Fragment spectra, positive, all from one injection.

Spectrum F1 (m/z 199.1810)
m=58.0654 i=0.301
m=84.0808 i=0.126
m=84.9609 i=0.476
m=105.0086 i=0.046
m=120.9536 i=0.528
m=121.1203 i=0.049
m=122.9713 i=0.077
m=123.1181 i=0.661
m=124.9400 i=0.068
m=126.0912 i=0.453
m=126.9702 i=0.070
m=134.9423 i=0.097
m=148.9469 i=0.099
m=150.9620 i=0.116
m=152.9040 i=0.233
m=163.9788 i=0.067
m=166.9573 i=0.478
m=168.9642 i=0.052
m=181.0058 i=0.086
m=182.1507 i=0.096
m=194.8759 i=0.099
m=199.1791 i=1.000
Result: No annotation. It comes off at 3.3 min.

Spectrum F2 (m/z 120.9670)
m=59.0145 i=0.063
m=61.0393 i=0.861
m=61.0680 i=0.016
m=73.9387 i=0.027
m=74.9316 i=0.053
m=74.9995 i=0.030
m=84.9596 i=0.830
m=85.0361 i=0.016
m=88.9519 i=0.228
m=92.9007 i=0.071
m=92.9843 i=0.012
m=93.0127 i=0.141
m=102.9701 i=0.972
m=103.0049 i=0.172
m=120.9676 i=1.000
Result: Likely inorganic or metal-containing ion. (p = 0.80). It comes off at 3.4 min.

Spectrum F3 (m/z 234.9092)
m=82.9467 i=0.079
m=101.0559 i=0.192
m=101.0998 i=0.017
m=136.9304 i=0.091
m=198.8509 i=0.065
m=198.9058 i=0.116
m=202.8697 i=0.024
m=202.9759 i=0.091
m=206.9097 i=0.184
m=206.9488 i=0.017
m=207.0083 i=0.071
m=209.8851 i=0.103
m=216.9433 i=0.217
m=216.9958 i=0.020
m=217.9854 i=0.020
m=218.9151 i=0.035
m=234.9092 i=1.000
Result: Likely inorganic or metal-containing ion. (p = 0.65). It comes off at 3.3 min.

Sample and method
Species: Mus musculus
MS platform: 6545 Q-TOF LC/MS
This injection: latitude and longitude as deposited: 40.00 N, 83.02 W; health: ARDS (acute respiratory distress syndrome); treatment: sham; extract: chloroform-methanol-water (1:3:1); material: bronchoalveolar lavage fluid
Data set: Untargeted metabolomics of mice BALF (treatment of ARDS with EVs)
